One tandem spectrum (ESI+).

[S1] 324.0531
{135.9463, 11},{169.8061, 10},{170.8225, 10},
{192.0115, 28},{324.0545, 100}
Likely inorganic or metal-containing ion. tR 4.6 min. Collision energy 35.

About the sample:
Organism: Vibrio cholerae
Mass spectrometer: Thermo Fusion Orbitrap
Sample: method: hilic pos; strain: N16961 background; material: bacterial cells; sample source: Bacterial origin; factor: mutanat
Study: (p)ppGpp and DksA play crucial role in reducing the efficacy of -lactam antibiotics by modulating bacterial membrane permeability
